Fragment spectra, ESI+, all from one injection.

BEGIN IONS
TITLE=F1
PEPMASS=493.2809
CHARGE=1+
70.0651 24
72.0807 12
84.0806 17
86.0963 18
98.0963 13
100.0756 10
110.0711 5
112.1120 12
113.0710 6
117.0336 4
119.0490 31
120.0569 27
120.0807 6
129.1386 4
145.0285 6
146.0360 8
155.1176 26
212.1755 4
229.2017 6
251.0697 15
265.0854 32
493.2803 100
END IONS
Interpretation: Likely formula C28H36N4O4 ([M+H]+, ion C28H37N4O4+). (p = 0.77). Retention time: 3.9 min.
Peaks: 493.2803 = C28H37N4O4+ precursor | 265.0854 = C17H13O3+ | 251.0697 = C16H11O3+ | 229.2017 = C11H25N4O+ | 212.1755 = C11H22N3O+ | 155.1176 = C8H15N2O+ | 146.0360 = C9H6O2+• | 145.0285 = C9H5O2+ | 129.1386 = C7H17N2+ | 120.0807 = C8H10N+ | 120.0569 = C8H8O+• | 119.0490 = C8H7O+ | 117.0336 = C8H5O+ | 113.0710 = C5H9N2O+ | 112.1120 = C7H14N+ | 110.0711 = C5H8N3+ | 100.0756 = C5H10NO+ | 98.0963 = C6H12N+ | 86.0963 = C5H12N+ | 84.0806 = C5H10N+ | 72.0807 = C4H10N+ | 70.0651 = C4H8N+
Possible structures for C28H36N4O4 [M+H]+ (probability): O=C1C2c3cc(ccc3OC2c2ccc(O)cc2)C2CC(O)=NCCCN1CCCCNCCCN2, p=24% | O=C1CC2NCCCNCCCCN(CCCN1)C(=O)C=Cc1ccc(O)c(c1)Oc1ccc2cc1, p=20% | O=C1CC2NCCCNCCCCN(CCCN1)C(=O)C1c3c(cccc32)OC1c1ccc(O)cc1, p=6% | O=C1CC2NCCCCNCCCN(CCCN1)C(=O)C1c3cc2ccc3OC1c1ccc(O)cc1, p=3% | not listed, p=47%

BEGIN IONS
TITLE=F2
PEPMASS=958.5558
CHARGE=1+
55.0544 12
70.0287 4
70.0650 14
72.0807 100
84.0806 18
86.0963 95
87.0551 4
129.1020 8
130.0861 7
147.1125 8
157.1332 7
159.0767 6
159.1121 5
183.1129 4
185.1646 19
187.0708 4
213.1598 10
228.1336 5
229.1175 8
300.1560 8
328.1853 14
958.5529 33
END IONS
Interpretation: Tentative composition C42H76N11O14+. Likely class: Carboxylic acids and derivatives. (p = 0.89). Retention time: 3.9 min.
Peaks: 958.5529 = C42H76N11O14+ precursor | 328.1853 = C15H26N3O5+ | 229.1175 = C10H17N2O4+ | 228.1336 = C10H18N3O3+ | 213.1598 = C11H21N2O2+ | 187.0708 = C7H11N2O4+ | 185.1646 = C10H21N2O+ | 183.1129 = C9H15N2O2+ | 159.1121 = C7H15N2O2+ | 159.0767 = C6H11N2O3+ | 157.1332 = C8H17N2O+ | 147.1125 = C6H15N2O2+ | 130.0861 = C6H12NO2+ | 129.1020 = C6H13N2O+ | 86.0963 = C5H12N+ | 84.0806 = C5H10N+ | 72.0807 = C4H10N+ | 70.0650 = C4H8N+ | 70.0287 = C3H4NO+ | 55.0544 = C4H7+

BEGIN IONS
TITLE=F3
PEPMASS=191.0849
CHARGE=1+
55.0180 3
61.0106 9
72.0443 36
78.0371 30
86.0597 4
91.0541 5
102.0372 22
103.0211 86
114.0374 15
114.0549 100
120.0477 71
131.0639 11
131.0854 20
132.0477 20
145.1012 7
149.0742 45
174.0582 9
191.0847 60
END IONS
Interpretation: Likely formula C7H14N2O2S ([M+H]+, ion C7H15N2O2S+). (p = 0.89). Retention time: 3.9 min.
Peaks: 191.0847 = C7H15N2O2S+ precursor | 174.0582 = C7H12NO2S+ | 149.0742 = C5H13N2OS+ | 132.0477 = C5H10NOS+ | 131.0639 = C5H11N2S+ | 120.0477 = C4H10NOS+ | 114.0549 = C5H8NO2+ | 114.0374 = C5H8NS+ | 103.0211 = C4H7OS+ | 102.0372 = C4H8NS+ | 91.0541 = C7H7+ | 86.0597 = C4H8NO+ | 78.0371 = C2H8NS+ | 72.0443 = C3H6NO+ | 61.0106 = C2H5S+
Possible structures for C7H14N2O2S [M+H]+ (probability): S-[2-(3-aminopropanoylamino)ethyl] ethanethioate, CC(=O)SCCNC(=O)CCN, p=38% | CC(=O)NCCC(=O)SCCN (in silico), p=4% | not listed, p=58%

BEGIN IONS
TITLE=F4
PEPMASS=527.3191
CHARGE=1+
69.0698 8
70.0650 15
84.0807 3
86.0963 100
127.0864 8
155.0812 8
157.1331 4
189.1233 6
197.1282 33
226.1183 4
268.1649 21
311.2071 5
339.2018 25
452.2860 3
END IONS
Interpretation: Tentatively CC(C)CC(NC(=O)CNC(=O)C(CC(C)C)NC(=O)C1CCCN1)C(=O)NCC(=O)NC(C)C(=O)O or a related isomer (C24H42N6O7, [M+H]+). A better scan would help confirm this. (p = 0.50). Retention time: 4.0 min.
Peaks: 339.2018 = C16H27N4O4+ | 268.1649 = C13H22N3O3+ | 226.1183 = C10H16N3O3+ | 197.1282 = C10H17N2O2+ | 189.1233 = C8H17N2O3+ | 155.0812 = C7H11N2O2+ | 127.0864 = C6H11N2O+ | 86.0963 = C5H12N+ | 70.0650 = C4H8N+ | 69.0698 = C5H9+

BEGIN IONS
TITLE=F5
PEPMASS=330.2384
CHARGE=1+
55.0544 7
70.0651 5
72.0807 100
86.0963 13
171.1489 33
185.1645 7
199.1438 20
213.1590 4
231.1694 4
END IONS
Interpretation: Likely formula C16H31N3O4 ([M+H]+, ion C16H32N3O4+). (p = 0.99). Retention time: 4.0 min.
Peaks: 213.1590 = C11H21N2O2+ | 199.1438 = C10H19N2O2+ | 185.1645 = C10H21N2O+ | 171.1489 = C9H19N2O+ | 86.0963 = C5H12N+ | 72.0807 = C4H10N+ | 70.0651 = C4H8N+ | 55.0544 = C4H7+
Possible structures for C16H31N3O4 [M+H]+ (probability): Val-Val-Leu, CC(C)CC(NC(=O)C(NC(=O)C(N)C(C)C)C(C)C)C(=O)O, p=29% | Val-Val-Ile, CCC(C)C(NC(=O)C(NC(=O)C(N)C(C)C)C(C)C)C(=O)O, p=18% | not listed, p=53%

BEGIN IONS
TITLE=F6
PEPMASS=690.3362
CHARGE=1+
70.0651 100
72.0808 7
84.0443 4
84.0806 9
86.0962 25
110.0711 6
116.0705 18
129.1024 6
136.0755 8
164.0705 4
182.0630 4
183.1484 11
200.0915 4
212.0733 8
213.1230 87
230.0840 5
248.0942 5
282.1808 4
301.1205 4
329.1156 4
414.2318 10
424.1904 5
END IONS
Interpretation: Likely formula C30H51N5O11S ([M+H]+, ion C30H52N5O11S+). (p = 0.89). Retention time: 4.0 min.
Peaks: 248.0942 = C10H18NO4S+ | 230.0840 = C10H16NO3S+ | 213.1230 = C10H17N2O3+ | 212.0733 = C10H14NO2S+ | 183.1484 = C10H19N2O+ | 136.0755 = C8H10NO+ | 129.1024 = C6H13N2O+ | 116.0705 = C5H10NO2+ | 110.0711 = C5H8N3+ | 86.0962 = C5H12N+ | 84.0806 = C5H10N+ | 84.0443 = C4H6NO+ | 72.0808 = C4H10N+ | 70.0651 = C4H8N+
Possible structures for C30H51N5O11S [M+H]+ (probability): CSCCC(NCC(=O)C(O)C(O)C(O)CO)C(=O)NC(C)C(=O)NC(CC(C)C)C(=O)N1CCCC1C(=O)N1CCCC1C(=O)O (in silico), p=20% | not listed, p=80%

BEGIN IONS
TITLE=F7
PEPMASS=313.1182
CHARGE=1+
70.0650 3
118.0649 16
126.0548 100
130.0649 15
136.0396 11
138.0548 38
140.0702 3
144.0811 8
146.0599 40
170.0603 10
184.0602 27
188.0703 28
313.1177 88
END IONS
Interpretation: [M+H]+ of C17H16N2O4; best candidate, uncertain: Calipyridone C, Cc1cc(O)cc(=O)n1C(Cc1c[nH]c2ccccc12)C(=O)O. (p = 0.53). Retention time: 4.0 min.
Peaks: 313.1177 = C17H17N2O4+ precursor | 188.0703 = C11H10NO2+ | 184.0602 = C8H10NO4+ | 170.0603 = C11H8NO+ | 146.0599 = C9H8NO+ | 144.0811 = C10H10N+ | 138.0548 = C7H8NO2+ | 136.0396 = C7H6NO2+ | 130.0649 = C9H8N+ | 126.0548 = C6H8NO2+ | 118.0649 = C8H8N+
Possible structures for C17H16N2O4 [M+H]+ (probability): Calipyridone C, Cc1cc(O)cc(=O)n1C(Cc1c[nH]c2ccccc12)C(=O)O, p=53% | not listed, p=47%

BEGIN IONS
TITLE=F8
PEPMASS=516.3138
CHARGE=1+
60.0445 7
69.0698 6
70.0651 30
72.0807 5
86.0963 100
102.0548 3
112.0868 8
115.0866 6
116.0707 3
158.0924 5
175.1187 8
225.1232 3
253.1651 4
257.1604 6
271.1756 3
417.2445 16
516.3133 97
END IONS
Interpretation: Likely formula C22H41N7O7 ([M+H]+, ion C22H42N7O7+). (p = 0.85). Retention time: 4.0 min.
Peaks: 516.3133 = C22H42N7O7+ precursor | 417.2445 = C17H33N6O6+ | 257.1604 = C11H21N4O3+ | 175.1187 = C6H15N4O2+ | 158.0924 = C6H12N3O2+ | 115.0866 = C5H11N2O+ | 112.0868 = C5H10N3+ | 86.0963 = C5H12N+ | 72.0807 = C4H10N+ | 70.0651 = C4H8N+ | 69.0698 = C5H9+ | 60.0445 = C2H6NO+

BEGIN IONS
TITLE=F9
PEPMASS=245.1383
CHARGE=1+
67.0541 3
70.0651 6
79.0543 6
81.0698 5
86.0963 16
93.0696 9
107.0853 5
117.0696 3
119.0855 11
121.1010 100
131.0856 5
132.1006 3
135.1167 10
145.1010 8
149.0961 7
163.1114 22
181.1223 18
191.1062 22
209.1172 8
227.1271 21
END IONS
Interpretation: Losses from the precursor: H2O to 227.1271, 3 H2O to 191.1062, CH2O2 + H2O to 181.1223. Fragments with one fitting formula: 135.1167 C10H15+, 121.1010 C9H13+, 107.0853 C8H11+, 93.0696 C7H9+, 86.0963 C5H12N+, 79.0543 C6H7+, 70.0651 C4H8N+. No confident formula. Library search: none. Retention time: 4.0 min.

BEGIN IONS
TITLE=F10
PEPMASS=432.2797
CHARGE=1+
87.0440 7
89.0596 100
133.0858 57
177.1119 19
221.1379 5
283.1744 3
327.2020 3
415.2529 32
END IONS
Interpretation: [M+NH4]+ of C18H38O10, probably Nonaethylene glycol, OCCOCCOCCOCCOCCOCCOCCOCCOCCO. Likely class: Organooxygen compounds. (p = 0.88). Retention time: 4.0 min.
Peaks: 415.2529 = C18H39O10+ | 221.1379 = C10H21O5+ from *CCOCCOCCOCCOCCO | 177.1119 = C8H17O4+ from *CCOCCOCCOCCO | 133.0858 = C6H13O3+ from *CCOCCOCCO | 89.0596 = C4H9O2+ from *CCOCCO | 87.0440 = C4H7O2+
Possible structures for C18H38O10 [M+NH4]+ (probability): Nonaethylene glycol, OCCOCCOCCOCCOCCOCCOCCOCCOCCO, p=88% | not listed, p=12%

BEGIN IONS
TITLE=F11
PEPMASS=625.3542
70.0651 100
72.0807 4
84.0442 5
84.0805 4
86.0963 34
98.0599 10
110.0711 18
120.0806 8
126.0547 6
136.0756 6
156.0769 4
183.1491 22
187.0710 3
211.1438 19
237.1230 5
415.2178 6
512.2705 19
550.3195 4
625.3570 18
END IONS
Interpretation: Likely formula C29H48N6O9 ([M+H]+, ion C29H49N6O9+). Likely class: Polypeptides. (p = 0.88). Retention time: 4.0 min.
Peaks: 625.3570 = C29H49N6O9+ precursor | 512.2705 = C23H38N5O8+ | 415.2178 = C18H31N4O7+ | 237.1230 = C12H17N2O3+ | 211.1438 = C11H19N2O2+ | 183.1491 = C10H19N2O+ | 156.0769 = C6H10N3O2+ | 136.0756 = C8H10NO+ | 126.0547 = C6H8NO2+ | 120.0806 = C8H10N+ | 110.0711 = C5H8N3+ | 98.0599 = C5H8NO+ | 86.0963 = C5H12N+ | 84.0442 = C4H6NO+ | 70.0651 = C4H8N+

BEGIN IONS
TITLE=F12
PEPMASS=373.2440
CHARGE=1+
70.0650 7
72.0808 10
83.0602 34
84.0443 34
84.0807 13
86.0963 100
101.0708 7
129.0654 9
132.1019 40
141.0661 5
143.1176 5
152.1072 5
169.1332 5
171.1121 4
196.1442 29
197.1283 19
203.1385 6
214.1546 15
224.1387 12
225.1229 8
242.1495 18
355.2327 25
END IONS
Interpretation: Tentatively Gln-Leu-Ile, CCC(C)C(NC(=O)C(CC(C)C)NC(=O)C(N)CCC(N)=O)C(=O)O or a related isomer (C17H32N4O5, [M+H]+). (p = 0.52). Retention time: 4.0 min.
Peaks: 355.2327 = C17H31N4O4+ | 242.1495 = C11H20N3O3+ | 225.1229 = C11H17N2O3+ | 224.1387 = C11H18N3O2+ | 214.1546 = C10H20N3O2+ | 203.1385 = C9H19N2O3+ | 197.1283 = C10H17N2O2+ | 196.1442 = C10H18N3O+ | 171.1121 = C8H15N2O2+ | 169.1332 = C9H17N2O+ | 152.1072 = C9H14NO+ | 143.1176 = C7H15N2O+ | 141.0661 = C6H9N2O2+ | 132.1019 = C6H14NO2+ | 129.0654 = C5H9N2O2+ | 101.0708 = C4H9N2O+ | 86.0963 = C5H12N+ | 84.0807 = C5H10N+ | 84.0443 = C4H6NO+ | 83.0602 = C4H7N2+ | 72.0808 = C4H10N+ | 70.0650 = C4H8N+
Possible structures for C17H32N4O5 [M+H]+ (probability): Gln-Ile-Leu, CCC(C)C(NC(=O)C(N)CCC(N)=O)C(=O)NC(CC(C)C)C(=O)O, p=8% | Gln-Leu-Ile, CCC(C)C(NC(=O)C(CC(C)C)NC(=O)C(N)CCC(N)=O)C(=O)O, p=5% | Gln-Leu-Leu, CC(C)CC(NC(=O)C(CC(C)C)NC(=O)C(N)CCC(N)=O)C(=O)O, p=5% | not listed, p=82%

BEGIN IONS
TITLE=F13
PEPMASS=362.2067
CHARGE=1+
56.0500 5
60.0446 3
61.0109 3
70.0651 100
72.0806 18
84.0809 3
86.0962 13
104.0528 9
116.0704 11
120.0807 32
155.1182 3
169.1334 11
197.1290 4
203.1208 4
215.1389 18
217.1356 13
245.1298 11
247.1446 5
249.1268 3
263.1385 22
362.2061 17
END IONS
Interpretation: Likely formula C19H27N3O4 ([M+H]+, ion C19H28N3O4+). (p = 0.78). Retention time: 4.1 min.
Peaks: 362.2061 = C19H28N3O4+ precursor | 263.1385 = C14H19N2O3+ | 247.1446 = C14H19N2O2+ | 215.1389 = C10H19N2O3+ | 169.1334 = C9H17N2O+ | 120.0807 = C8H10N+ | 116.0704 = C5H10NO2+ | 86.0962 = C5H12N+ | 72.0806 = C4H10N+ | 70.0651 = C4H8N+ | 56.0500 = C3H6N+
Possible structures for C19H27N3O4 [M+H]+ (probability): Pro-Phe-Val, CC(C)C(NC(=O)C(Cc1ccccc1)NC(=O)C1CCCN1)C(=O)O, p=9% | Phe-Pro-Val, CC(C)C(NC(=O)C1CCCN1C(=O)C(N)Cc1ccccc1)C(=O)O, p=3% | not listed, p=88%

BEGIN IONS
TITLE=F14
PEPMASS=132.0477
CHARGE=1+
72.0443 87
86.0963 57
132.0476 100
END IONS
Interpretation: Fragments with one fitting formula: 72.0443 C3H6NO+. No confident formula. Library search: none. Retention time: 4.1 min.

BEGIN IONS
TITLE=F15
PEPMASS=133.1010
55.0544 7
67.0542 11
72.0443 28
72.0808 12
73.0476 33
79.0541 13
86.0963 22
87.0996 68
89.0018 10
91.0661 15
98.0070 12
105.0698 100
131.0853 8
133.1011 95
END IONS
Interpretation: Losses from the precursor: C2H4 to 105.0698. Fragments with one fitting formula: 131.0853 C10H11+, 105.0698 C8H9+, 79.0541 C6H7+, 67.0542 C5H7+, 55.0544 C4H7+. No confident formula. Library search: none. Retention time: 4.1 min.

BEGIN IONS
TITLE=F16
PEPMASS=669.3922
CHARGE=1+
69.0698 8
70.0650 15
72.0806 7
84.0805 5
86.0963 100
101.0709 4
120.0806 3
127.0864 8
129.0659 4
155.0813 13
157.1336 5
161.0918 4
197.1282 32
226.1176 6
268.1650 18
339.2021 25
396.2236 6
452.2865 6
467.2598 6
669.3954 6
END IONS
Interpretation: Tentative composition C30H53N8O9+. (p = 0.55). Retention time: 4.1 min.
Peaks: 669.3954 = C30H53N8O9+ precursor | 467.2598 = C21H35N6O6+ | 268.1650 = C13H22N3O3+ | 226.1176 = C10H16N3O3+ | 197.1282 = C10H17N2O2+ | 157.1336 = C8H17N2O+ | 155.0813 = C7H11N2O2+ | 127.0864 = C6H11N2O+ | 86.0963 = C5H12N+ | 84.0805 = C5H10N+ | 72.0806 = C4H10N+ | 70.0650 = C4H8N+ | 69.0698 = C5H9+

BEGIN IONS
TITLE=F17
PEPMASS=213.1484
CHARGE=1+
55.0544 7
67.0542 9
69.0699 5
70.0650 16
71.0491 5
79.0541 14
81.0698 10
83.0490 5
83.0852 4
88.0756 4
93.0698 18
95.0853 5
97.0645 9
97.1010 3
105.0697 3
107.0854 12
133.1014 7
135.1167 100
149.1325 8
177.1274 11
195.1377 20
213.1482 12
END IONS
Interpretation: Losses from the precursor: H2O to 195.1377, 2 H2O to 177.1274. Fragments with one fitting formula: 149.1325 C11H17+, 135.1167 C10H15+, 107.0854 C8H11+, 97.0645 C6H9O+, 95.0853 C7H11+, 93.0698 C7H9+, 81.0698 C6H9+, 79.0541 C6H7+, 71.0491 C4H7O+, 69.0699 C5H9+, 67.0542 C5H7+, 55.0544 C4H7+. No confident formula. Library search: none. Retention time: 4.1 min.

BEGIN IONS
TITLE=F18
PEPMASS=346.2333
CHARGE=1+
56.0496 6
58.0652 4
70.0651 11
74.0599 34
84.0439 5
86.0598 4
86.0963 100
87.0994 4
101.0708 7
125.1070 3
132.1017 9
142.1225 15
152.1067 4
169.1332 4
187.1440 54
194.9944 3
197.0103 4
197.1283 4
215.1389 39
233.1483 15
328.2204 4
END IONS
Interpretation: Tentatively Thr-Leu-Ile, CCC(C)C(NC(=O)C(CC(C)C)NC(=O)C(N)C(C)O)C(=O)O or a related isomer (C16H31N3O5, [M+H]+). (p = 0.52). Retention time: 4.1 min.
Peaks: 233.1483 = C10H21N2O4+ | 215.1389 = C10H19N2O3+ | 197.1283 = C10H17N2O2+ | 187.1440 = C9H19N2O2+ | 169.1332 = C9H17N2O+ | 142.1225 = C8H16NO+ | 132.1017 = C6H14NO2+ | 101.0708 = C4H9N2O+ | 86.0963 = C5H12N+ | 84.0439 = C4H6NO+ | 74.0599 = C3H8NO+ | 70.0651 = C4H8N+ | 56.0496 = C3H6N+
Possible structures for C16H31N3O5 [M+H]+ (probability): Thr-Ile-Ile, CCC(C)C(NC(=O)C(NC(=O)C(N)C(C)O)C(C)CC)C(=O)O, p=13% | Thr-Ile-Leu, CCC(C)C(NC(=O)C(N)C(C)O)C(=O)NC(CC(C)C)C(=O)O, p=7% | Thr-Leu-Ile, CCC(C)C(NC(=O)C(CC(C)C)NC(=O)C(N)C(C)O)C(=O)O, p=5% | not listed, p=75%

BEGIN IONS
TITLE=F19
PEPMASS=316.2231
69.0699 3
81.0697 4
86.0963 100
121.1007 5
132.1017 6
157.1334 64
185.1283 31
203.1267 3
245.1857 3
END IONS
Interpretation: Likely formula C15H29N3O4 ([M+H]+, ion C15H30N3O4+). (p = 0.80). Retention time: 4.2 min.
Peaks: 185.1283 = C9H17N2O2+ | 157.1334 = C8H17N2O+ | 132.1017 = C6H14NO2+ | 121.1007 = C9H13+ | 86.0963 = C5H12N+ | 81.0697 = C6H9+

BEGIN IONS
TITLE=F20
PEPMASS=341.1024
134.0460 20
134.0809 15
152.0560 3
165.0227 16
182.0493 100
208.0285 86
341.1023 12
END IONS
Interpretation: Tentative composition C19H17O6+. A better scan would help confirm this. Some main peaks are unassigned, so the spectrum may be mixed. Retention time: 4.2 min.

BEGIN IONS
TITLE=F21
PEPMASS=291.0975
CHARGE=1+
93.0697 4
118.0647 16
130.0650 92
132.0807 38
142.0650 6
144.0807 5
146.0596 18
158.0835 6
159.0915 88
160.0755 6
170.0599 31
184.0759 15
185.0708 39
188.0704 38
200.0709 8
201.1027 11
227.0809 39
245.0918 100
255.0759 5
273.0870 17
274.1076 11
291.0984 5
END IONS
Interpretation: [M+H]+ of C14H14N2O5; best candidate, uncertain: Malonyltryptophan, O=C(O)CC(=O)NC(Cc1c[nH]c2ccccc12)C(=O)O. Likely class: Carboxylic acids and derivatives. (p = 0.68). Retention time: 4.2 min.
Peaks: 291.0984 = C14H15N2O5+ precursor | 273.0870 = C14H13N2O4+ | 255.0759 = C14H11N2O3+ | 245.0918 = C13H13N2O3+ | 227.0809 = C13H11N2O2+ | 201.1027 = C12H13N2O+ | 200.0709 = C12H10NO2+ | 188.0704 = C11H10NO2+ | 185.0708 = C11H9N2O+ | 184.0759 = C12H10NO+ | 170.0599 = C11H8NO+ | 160.0755 = C10H10NO+ | 159.0915 = C10H11N2+ | 146.0596 = C9H8NO+ | 144.0807 = C10H10N+ | 142.0650 = C10H8N+ | 132.0807 = C9H10N+ | 130.0650 = C9H8N+ | 118.0647 = C8H8N+ | 93.0697 = C7H9+
Possible structures for C14H14N2O5 [M+H]+ (probability): Malonyltryptophan, O=C(O)CC(=O)NC(Cc1c[nH]c2ccccc12)C(=O)O, p=68% | not listed, p=32%

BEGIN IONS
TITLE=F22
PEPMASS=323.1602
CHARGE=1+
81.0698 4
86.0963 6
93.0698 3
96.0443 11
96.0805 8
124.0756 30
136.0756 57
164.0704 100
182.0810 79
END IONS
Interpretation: Fragments with one fitting formula: 136.0756 C8H10NO+, 124.0756 C7H10NO+, 96.0805 C6H10N+, 96.0443 C5H6NO+, 86.0963 C5H12N+. Tentative formulas, best first: C16H23N2O5+ (score 0.37, explains 95%). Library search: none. Retention time: 4.2 min.

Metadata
Organism: Mus musculus
MS platform: Q Exactive
Preparation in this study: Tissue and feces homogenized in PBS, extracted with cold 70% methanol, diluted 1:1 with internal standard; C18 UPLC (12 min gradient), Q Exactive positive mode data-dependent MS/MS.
Material: cecum
Extract: 70% methanol
Project: BAAT knockout mouse metabolome
